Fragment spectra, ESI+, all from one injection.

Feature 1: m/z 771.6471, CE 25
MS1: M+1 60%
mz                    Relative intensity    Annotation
95.0860               2                     C7H11+
190.1071              2
495.4430              2                     C31H59O4+
515.4113              3
517.4247              4                     C31H58NaO4+
521.4567              3                     C31H62NaO4+
543.4390              5                     C33H60NaO4+
571.4678              3
580.2133              3
771.6472              100                   C47H88NaO6+ precursor
Result: Best ion formula, uncertain: C47H88NaO6+. Confidence 0.54. RT = 15.5 min

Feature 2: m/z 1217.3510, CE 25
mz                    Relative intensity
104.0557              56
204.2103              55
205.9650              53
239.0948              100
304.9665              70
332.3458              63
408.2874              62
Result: Likely siloxane background ion. This scan alone may not settle the call. Confidence 0.93. RT = 15.5 min

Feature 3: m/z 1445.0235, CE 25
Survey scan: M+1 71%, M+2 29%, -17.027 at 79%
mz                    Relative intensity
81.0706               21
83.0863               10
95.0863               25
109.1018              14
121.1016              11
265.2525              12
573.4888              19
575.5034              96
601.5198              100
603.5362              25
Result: The ion is C79H148NO17P2+. Some main peaks are unassigned, so the spectrum may be mixed. RT = 15.5 min

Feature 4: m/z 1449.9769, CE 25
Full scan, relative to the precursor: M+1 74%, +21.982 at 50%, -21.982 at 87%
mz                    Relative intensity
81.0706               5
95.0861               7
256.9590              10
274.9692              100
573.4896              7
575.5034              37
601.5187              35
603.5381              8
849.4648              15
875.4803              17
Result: Best ion formula, uncertain: C79H144NaO17P2+. Some main peaks are unassigned, so the spectrum may be mixed. RT = 15.5 min

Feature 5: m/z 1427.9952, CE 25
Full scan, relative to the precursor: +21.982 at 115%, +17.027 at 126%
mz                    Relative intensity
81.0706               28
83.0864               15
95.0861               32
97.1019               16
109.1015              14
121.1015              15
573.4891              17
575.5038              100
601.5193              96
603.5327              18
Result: The ion is C79H145O17P2+. Some main peaks are unassigned, so the spectrum may be mixed. RT = 15.5 min

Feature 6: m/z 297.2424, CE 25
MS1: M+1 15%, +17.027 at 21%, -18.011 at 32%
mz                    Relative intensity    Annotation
81.0709               19                    C6H9+
95.0862               38                    C7H11+
109.1017              24                    C8H13+
119.0861              20                    C9H11+
121.1017              23                    C9H13+
169.1591              15                    C11H21O+
183.1753              22                    C12H23O+
251.2379              18                    C17H31O+ loss of CH2O2
261.2218              30                    C18H29O+ loss of 2 H2O
279.2314              100
Result: The ion is C18H33O3+. Confidence 1.00. RT = 15.5 min

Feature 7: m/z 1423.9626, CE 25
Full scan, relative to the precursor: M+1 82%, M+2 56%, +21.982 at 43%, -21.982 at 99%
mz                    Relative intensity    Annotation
95.0858               7                     C7H11+
256.9586              10
274.9691              100
547.4712              9
549.4922              13
575.5037              42
601.5206              14
603.5323              9
849.4661              27
875.4767              6
Result: Tentatively the lipid CL 68:4 (C77H142O17P2, [M+Na]+). Confidence 0.51. RT = 15.5 min

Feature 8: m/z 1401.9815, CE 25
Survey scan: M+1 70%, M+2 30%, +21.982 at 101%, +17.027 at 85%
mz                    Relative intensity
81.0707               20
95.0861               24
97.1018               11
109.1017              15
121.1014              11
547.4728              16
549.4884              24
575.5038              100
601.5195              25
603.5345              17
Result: Best ion formula, uncertain: C77H143O17P2+. Some main peaks are unassigned, so the spectrum may be mixed. RT = 15.5 min

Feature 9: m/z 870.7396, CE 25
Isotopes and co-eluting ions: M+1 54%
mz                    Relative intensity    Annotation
81.0706               38                    C6H9+
83.0862               19                    C6H11+
85.1020               13                    C6H13+
95.0860               56                    C7H11+
109.1014              23                    C8H13+
137.1329              15                    C10H17+
239.2371              19                    C16H31O+
425.3254              52
441.3209              13
551.5038              100
Result: Best ion formula, uncertain: C51H100NO9+. Confidence 0.51. RT = 15.5 min

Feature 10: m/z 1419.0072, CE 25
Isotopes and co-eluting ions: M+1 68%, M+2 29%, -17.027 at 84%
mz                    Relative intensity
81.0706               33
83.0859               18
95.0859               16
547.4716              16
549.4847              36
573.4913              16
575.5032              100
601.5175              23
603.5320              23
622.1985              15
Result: The ion is C77H146NO17P2+. This scan alone may not settle the call. Some main peaks are unassigned, so the spectrum may be mixed. RT = 15.5 min

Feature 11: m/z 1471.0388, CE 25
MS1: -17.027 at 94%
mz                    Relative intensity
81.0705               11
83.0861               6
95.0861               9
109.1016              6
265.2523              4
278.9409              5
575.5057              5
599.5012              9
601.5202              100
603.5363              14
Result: The ion is C81H150NO17P2+. Some main peaks are unassigned, so the spectrum may be mixed. RT = 15.5 min

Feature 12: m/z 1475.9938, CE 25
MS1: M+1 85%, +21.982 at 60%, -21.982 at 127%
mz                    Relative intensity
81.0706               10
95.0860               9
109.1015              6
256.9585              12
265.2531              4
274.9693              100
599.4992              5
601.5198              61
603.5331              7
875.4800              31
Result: Best ion formula, uncertain: C81H146NaO17P2+. RT = 15.5 min

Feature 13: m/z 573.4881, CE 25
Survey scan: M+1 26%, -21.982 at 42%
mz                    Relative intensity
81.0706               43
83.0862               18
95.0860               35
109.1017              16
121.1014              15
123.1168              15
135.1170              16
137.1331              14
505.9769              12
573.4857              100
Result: By mass alone: 137.1331 C10H17+, 135.1170 C10H15+, 123.1168 C9H15+, 121.1014 C9H13+, 109.1017 C8H13+, 95.0860 C7H11+, 83.0862 C6H11+, 81.0706 C6H9+. Formula: undetermined. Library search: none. RT = 15.6 min

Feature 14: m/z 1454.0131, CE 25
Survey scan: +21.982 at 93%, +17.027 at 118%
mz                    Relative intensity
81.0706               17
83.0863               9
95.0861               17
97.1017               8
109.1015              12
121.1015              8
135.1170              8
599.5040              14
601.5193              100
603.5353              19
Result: The ion is C81H147O17P2+. Some main peaks are unassigned, so the spectrum may be mixed. RT = 15.6 min

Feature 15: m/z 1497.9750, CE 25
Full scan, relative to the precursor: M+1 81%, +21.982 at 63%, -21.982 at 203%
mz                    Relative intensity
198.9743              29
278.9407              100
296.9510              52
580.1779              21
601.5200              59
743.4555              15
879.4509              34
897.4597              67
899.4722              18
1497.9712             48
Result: Formula: undetermined. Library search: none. RT = 15.6 min

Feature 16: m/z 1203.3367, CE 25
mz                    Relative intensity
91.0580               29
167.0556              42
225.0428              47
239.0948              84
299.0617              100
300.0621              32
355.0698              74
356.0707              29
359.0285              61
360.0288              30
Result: Likely siloxane background ion. Confidence 0.95. RT = 15.6 min

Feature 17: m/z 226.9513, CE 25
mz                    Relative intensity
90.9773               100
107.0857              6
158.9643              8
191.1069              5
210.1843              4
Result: Reads as salt cluster ion (C3HO4F3Na3+). Confidence 0.97. RT = 15.6 min

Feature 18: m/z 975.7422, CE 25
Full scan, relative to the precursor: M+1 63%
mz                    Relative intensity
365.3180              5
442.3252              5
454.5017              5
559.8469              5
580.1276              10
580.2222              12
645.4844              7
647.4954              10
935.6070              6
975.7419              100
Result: Best ion formula, uncertain: C63H100NaO6+. This scan alone may not settle the call. RT = 15.6 min

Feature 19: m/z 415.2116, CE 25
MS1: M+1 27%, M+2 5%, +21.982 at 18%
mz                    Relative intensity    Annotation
119.0859              100                   C9H11+
Result: Best ion formula, uncertain: C24H31O6+. Confidence 0.77. RT = 15.7 min.
Possible structures (probability): Schizandrin, COc1cc2c(c(OC)c1OC)-c1c(cc(OC)c(OC)c1OC)CC(C)(O)C(C)C2 as [M+H-H2O]+ 0.30; Dimethyldibenzylidene sorbitol, Cc1ccc(C2OC3COC(c4ccc(C)c(C)c4)OC3C(C(O)CO)O2)cc1C as [M+H]+ 0.06; CCc1ccc(C2OC3COC(c4ccc(CC)cc4)OC3C(C(O)CO)O2)cc1 as [M+H]+ 0.04; none of these 0.60

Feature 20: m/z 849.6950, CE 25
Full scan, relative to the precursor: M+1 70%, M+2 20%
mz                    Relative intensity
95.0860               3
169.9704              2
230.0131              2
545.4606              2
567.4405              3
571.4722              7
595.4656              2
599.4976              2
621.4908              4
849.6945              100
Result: Best ion formula, uncertain: C53H94NaO6+. This scan alone may not settle the call. RT = 15.7 min

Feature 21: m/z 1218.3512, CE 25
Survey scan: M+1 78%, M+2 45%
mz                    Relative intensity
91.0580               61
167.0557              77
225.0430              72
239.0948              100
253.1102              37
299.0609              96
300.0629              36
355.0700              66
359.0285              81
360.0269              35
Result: Likely siloxane background ion. Confidence 0.95. RT = 15.7 min

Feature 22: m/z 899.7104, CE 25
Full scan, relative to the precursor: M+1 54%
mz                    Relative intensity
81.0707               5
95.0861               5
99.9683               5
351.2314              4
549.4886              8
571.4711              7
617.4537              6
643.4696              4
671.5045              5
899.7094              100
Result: By mass alone: 95.0861 C7H11+, 81.0707 C6H9+. Formula: undetermined. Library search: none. RT = 15.7 min

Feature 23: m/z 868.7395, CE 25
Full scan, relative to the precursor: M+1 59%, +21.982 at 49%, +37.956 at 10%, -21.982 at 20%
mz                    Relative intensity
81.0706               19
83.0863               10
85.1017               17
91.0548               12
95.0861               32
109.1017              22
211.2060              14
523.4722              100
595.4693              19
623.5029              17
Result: The ion is C55H98NO6+. RT = 15.7 min

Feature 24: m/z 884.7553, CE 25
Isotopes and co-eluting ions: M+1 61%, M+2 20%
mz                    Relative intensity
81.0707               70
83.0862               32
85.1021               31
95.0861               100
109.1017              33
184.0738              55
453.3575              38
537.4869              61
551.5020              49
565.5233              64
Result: By mass alone: 109.1017 C8H13+, 95.0861 C7H11+, 85.1021 C6H13+, 83.0862 C6H11+, 81.0707 C6H9+. Formula: undetermined. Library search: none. RT = 15.7 min

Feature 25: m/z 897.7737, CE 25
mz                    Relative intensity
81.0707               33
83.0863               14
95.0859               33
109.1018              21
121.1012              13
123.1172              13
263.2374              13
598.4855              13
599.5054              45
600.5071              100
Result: The ion is C57H102NO6+. Class: Glycerolipids. What was isolated is the M+1 isotope of that ion. Confidence 0.98. RT = 15.7 min

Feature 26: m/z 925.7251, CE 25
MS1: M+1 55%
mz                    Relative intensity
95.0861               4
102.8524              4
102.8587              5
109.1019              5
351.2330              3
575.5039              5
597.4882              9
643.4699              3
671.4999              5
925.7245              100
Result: Best ion formula, uncertain: C59H98NaO6+. This scan alone may not settle the call. RT = 15.7 min

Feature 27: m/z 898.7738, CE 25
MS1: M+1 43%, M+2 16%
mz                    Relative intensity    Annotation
81.0705               88                    C6H9+
85.1018               29                    C6H13+
95.0861               76                    C7H11+
109.1017              66                    C8H13+
123.1170              36                    C9H15+
184.0737              29                    C9H12O4+•
467.3724              79
551.5049              100                   C35H67O4+
600.5049              28
601.5083              37                    C35H69O7+
Result: C53H104NO9+; most likely C53H100O9 as [M+NH4]+. No structure assigned. Confidence 0.79. RT = 15.7 min

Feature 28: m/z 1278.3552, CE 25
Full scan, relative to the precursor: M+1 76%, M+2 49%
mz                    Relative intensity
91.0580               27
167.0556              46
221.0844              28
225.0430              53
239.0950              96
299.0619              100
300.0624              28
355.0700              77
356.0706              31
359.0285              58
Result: Likely siloxane background ion. Confidence 0.95. RT = 15.7 min

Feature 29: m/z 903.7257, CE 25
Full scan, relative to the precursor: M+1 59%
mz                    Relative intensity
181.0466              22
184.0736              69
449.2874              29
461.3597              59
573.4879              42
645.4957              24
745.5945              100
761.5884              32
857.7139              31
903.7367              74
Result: Formula: undetermined. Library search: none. RT = 15.7 min

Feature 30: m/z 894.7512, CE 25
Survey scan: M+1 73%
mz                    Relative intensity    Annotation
81.0705               30                    C6H9+
83.0861               18                    C6H11+
93.0703               13                    C7H9+
95.0862               36                    C7H11+
97.1020               13                    C7H13+
109.1017              16                    C8H13+
123.1165              13                    C9H15+
549.4875              100
621.4871              19
623.4985              24
Result: The ion is C57H100NO6+. Class: Glycerolipids. Confidence 1.00. RT = 15.7 min

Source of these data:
Instrument: Thermo Q Exactive Orbitrap
Run type: pooled QC
Method: positive ion mode
This injection: sample source: Renal cancer cells (RCC4) Factor Value[Ion; chromatography: Reversed phase; ACQUITY UPLC CSH C18 (150 x 2.1mm,1.7um); material: Renal cancer cells (RCC4)
Title: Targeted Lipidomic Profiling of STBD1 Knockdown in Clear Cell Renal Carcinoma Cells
